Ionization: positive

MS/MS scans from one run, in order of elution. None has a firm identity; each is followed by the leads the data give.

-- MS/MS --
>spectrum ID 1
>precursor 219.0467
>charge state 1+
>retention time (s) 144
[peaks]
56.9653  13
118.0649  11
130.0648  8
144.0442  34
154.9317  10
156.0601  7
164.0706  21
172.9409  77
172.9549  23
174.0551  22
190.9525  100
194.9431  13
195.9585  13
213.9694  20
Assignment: Reads as inorganic or metal-containing ion. (p = 0.65)

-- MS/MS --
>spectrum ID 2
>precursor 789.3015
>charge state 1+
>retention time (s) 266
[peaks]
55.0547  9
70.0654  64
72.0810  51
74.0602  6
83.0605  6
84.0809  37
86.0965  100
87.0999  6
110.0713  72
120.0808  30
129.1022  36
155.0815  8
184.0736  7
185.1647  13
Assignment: Low-mass fragments fit 155.0815 C7H11N2O2+, 129.1022 C6H13N2O+, 120.0808 C8H10N+, 110.0713 C5H8N3+, 86.0965 C5H12N+, 84.0809 C5H10N+, 83.0605 C4H7N2+, 74.0602 C3H8NO+, 72.0810 C4H10N+, 70.0654 C4H8N+, 55.0547 C4H7+. No formula scored well. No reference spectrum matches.

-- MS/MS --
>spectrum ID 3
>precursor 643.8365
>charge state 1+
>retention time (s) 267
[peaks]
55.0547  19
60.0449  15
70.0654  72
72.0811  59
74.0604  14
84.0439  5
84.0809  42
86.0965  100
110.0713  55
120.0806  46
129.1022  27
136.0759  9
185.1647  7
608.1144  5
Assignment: Low-mass fragments fit 136.0759 C8H10NO+, 129.1022 C6H13N2O+, 120.0806 C8H10N+, 110.0713 C5H8N3+, 86.0965 C5H12N+, 84.0809 C5H10N+, 84.0439 C4H6NO+, 74.0604 C3H8NO+, 72.0811 C4H10N+, 70.0654 C4H8N+, 60.0449 C2H6NO+, 55.0547 C4H7+. No formula scored well. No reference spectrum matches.

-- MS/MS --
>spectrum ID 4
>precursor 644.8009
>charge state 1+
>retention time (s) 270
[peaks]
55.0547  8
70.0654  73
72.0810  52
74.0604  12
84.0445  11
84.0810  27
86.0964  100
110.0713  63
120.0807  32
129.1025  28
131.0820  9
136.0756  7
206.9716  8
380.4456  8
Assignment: Low-mass fragments fit 136.0756 C8H10NO+, 129.1025 C6H13N2O+, 120.0807 C8H10N+, 110.0713 C5H8N3+, 86.0964 C5H12N+, 84.0810 C5H10N+, 84.0445 C4H6NO+, 74.0604 C3H8NO+, 72.0810 C4H10N+, 70.0654 C4H8N+, 55.0547 C4H7+. No formula scored well. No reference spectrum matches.

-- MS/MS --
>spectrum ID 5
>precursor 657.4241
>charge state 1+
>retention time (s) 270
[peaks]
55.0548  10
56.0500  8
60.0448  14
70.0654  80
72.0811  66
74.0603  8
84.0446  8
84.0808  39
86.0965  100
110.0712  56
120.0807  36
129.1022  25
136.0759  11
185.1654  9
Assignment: Low-mass fragments fit 136.0759 C8H10NO+, 129.1022 C6H13N2O+, 120.0807 C8H10N+, 110.0712 C5H8N3+, 86.0965 C5H12N+, 84.0808 C5H10N+, 84.0446 C4H6NO+, 74.0603 C3H8NO+, 72.0811 C4H10N+, 70.0654 C4H8N+, 60.0448 C2H6NO+, 56.0500 C3H6N+, 55.0548 C4H7+. No formula scored well. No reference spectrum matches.

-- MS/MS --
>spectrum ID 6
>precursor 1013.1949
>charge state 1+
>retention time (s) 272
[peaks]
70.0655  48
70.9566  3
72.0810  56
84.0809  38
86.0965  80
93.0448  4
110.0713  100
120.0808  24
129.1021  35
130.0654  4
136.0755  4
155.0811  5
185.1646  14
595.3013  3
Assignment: Low-mass fragments fit 129.1021 C6H13N2O+, 120.0808 C8H10N+, 110.0713 C5H8N3+, 86.0965 C5H12N+, 84.0809 C5H10N+, 72.0810 C4H10N+, 70.0655 C4H8N+. No formula scored well. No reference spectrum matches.

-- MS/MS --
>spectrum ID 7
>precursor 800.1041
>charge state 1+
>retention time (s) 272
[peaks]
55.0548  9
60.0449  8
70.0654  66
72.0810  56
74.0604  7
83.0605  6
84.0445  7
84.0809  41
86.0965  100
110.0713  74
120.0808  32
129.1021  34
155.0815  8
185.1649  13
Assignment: Low-mass fragments fit 155.0815 C7H11N2O2+, 129.1021 C6H13N2O+, 120.0808 C8H10N+, 110.0713 C5H8N3+, 86.0965 C5H12N+, 84.0809 C5H10N+, 84.0445 C4H6NO+, 83.0605 C4H7N2+, 74.0604 C3H8NO+, 72.0810 C4H10N+, 70.0654 C4H8N+, 60.0449 C2H6NO+, 55.0548 C4H7+. No formula scored well. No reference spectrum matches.

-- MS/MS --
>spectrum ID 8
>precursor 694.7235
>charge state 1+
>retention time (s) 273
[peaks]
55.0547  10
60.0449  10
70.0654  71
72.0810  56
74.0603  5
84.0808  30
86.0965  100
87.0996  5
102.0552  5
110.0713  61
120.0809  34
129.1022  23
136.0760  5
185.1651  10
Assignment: Low-mass fragments fit 136.0760 C8H10NO+, 129.1022 C6H13N2O+, 120.0809 C8H10N+, 110.0713 C5H8N3+, 86.0965 C5H12N+, 84.0808 C5H10N+, 72.0810 C4H10N+, 70.0654 C4H8N+, 60.0449 C2H6NO+, 55.0547 C4H7+. No formula scored well. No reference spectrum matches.

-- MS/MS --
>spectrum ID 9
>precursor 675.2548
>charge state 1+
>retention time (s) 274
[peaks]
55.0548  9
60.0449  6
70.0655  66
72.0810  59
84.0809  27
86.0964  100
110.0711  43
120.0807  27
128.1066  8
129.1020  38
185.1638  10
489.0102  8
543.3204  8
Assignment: Low-mass fragments fit 120.0807 C8H10N+, 110.0711 C5H8N3+, 86.0964 C5H12N+, 84.0809 C5H10N+, 72.0810 C4H10N+, 70.0655 C4H8N+, 60.0449 C2H6NO+, 55.0548 C4H7+. No formula scored well. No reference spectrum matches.

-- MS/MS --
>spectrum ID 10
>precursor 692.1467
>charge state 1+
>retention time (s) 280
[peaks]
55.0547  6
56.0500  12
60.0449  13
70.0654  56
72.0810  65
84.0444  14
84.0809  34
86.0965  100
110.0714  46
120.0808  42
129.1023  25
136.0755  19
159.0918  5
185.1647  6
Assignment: Low-mass fragments fit 159.0918 C10H11N2+, 136.0755 C8H10NO+, 129.1023 C6H13N2O+, 120.0808 C8H10N+, 110.0714 C5H8N3+, 86.0965 C5H12N+, 84.0809 C5H10N+, 84.0444 C4H6NO+, 72.0810 C4H10N+, 70.0654 C4H8N+, 60.0449 C2H6NO+, 56.0500 C3H6N+, 55.0547 C4H7+. No formula scored well. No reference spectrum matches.

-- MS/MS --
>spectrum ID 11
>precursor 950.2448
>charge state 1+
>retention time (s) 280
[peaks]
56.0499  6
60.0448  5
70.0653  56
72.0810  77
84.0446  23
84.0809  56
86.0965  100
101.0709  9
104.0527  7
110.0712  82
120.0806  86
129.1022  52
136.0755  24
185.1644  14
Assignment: Low-mass fragments fit 129.1022 C6H13N2O+, 120.0806 C8H10N+, 110.0712 C5H8N3+, 101.0709 C4H9N2O+, 86.0965 C5H12N+, 84.0809 C5H10N+, 84.0446 C4H6NO+, 72.0810 C4H10N+, 70.0653 C4H8N+, 60.0448 C2H6NO+, 56.0499 C3H6N+. No formula scored well. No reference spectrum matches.

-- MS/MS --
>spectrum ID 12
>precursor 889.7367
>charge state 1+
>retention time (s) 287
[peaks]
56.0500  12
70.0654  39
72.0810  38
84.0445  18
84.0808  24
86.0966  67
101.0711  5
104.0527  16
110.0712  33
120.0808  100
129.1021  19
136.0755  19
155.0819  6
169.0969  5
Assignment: Low-mass fragments fit 155.0819 C7H11N2O2+, 129.1021 C6H13N2O+, 120.0808 C8H10N+, 110.0712 C5H8N3+, 101.0711 C4H9N2O+, 86.0966 C5H12N+, 84.0808 C5H10N+, 84.0445 C4H6NO+, 72.0810 C4H10N+, 70.0654 C4H8N+, 56.0500 C3H6N+. No formula scored well. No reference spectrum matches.

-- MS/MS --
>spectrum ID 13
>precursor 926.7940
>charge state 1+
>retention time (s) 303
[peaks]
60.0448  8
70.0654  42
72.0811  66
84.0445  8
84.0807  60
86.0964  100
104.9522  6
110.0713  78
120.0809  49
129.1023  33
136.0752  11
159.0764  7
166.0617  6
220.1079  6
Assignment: Low-mass fragments fit 159.0764 C6H11N2O3+, 129.1023 C6H13N2O+, 120.0809 C8H10N+, 110.0713 C5H8N3+, 86.0964 C5H12N+, 84.0807 C5H10N+, 84.0445 C4H6NO+, 72.0811 C4H10N+, 70.0654 C4H8N+, 60.0448 C2H6NO+. No formula scored well. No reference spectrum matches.

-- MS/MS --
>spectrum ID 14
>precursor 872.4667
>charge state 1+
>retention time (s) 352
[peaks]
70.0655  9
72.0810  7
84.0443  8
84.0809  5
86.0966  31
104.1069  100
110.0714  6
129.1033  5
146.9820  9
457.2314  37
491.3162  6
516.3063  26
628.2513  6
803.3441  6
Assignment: Low-mass fragments fit 110.0714 C5H8N3+, 104.1069 C5H14NO+, 86.0966 C5H12N+, 84.0809 C5H10N+, 84.0443 C4H6NO+, 72.0810 C4H10N+, 70.0655 C4H8N+. No formula scored well. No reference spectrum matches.

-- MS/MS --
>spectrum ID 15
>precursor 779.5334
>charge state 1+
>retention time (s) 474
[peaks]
60.0812  3
86.0965  27 [C5H12N+]
125.0001  6 [C2H6O4P+]
146.9818  19
184.0732  100 [C5H15NO4P+]
185.0769  6
528.4753  8
529.4799  3
597.4838  3
652.4603  3
711.5380  4
Assignment: Tentative composition C43H76N2O8P+. Another ion of the same compound would help confirm this. (p = 0.81)

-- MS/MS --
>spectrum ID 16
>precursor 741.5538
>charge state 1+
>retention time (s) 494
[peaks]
57.0704  22 [C4H9+]
86.0965  100 [C5H12N+]
126.0549  27 [C6H8NO2+]
138.0552  21 [C7H8NO2+]
144.0657  14 [C6H10NO3+]
146.9816  67
184.0735  28 [C5H15NO4P+]
185.0275  17
204.0870  21
264.2685  52 [C18H34N+]
558.4857  78
559.4907  18
682.4814  43 [C38H69NO7P+]
683.4922  16
Assignment: Likely formula C41H77N2O7P ([M+H]+, ion C41H78N2O7P+). This scan alone may not settle the call. (p = 0.71)

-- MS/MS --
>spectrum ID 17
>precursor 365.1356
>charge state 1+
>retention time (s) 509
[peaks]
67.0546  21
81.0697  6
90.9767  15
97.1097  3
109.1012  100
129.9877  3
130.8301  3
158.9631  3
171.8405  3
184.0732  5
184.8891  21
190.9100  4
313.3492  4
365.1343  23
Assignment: Low-mass fragments fit 109.1012 C8H13+, 81.0697 C6H9+, 67.0546 C5H7+. Ranked ion formulas (unconfirmed): C20H22NaO5+ (score 0.11, explains 48%). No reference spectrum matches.

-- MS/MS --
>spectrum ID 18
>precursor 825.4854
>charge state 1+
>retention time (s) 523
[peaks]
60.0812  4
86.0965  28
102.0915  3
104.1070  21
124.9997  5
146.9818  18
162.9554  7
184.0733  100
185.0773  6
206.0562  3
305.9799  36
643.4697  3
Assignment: Low-mass fragments fit 104.1070 C5H14NO+, 86.0965 C5H12N+. No formula scored well. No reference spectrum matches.

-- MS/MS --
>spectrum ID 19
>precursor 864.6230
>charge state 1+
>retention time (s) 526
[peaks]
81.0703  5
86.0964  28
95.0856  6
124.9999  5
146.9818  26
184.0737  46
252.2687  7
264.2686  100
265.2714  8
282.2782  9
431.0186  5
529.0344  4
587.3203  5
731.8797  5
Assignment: Low-mass fragments fit 95.0856 C7H11+, 86.0964 C5H12N+. No formula scored well. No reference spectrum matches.

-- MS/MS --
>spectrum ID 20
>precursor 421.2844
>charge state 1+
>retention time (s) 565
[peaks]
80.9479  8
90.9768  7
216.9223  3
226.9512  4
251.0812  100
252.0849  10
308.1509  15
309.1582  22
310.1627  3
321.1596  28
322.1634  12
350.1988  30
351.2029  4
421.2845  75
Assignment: Ranked ion formulas (unconfirmed): C27H37N2O2+ (score 0.44, explains 44%). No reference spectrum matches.
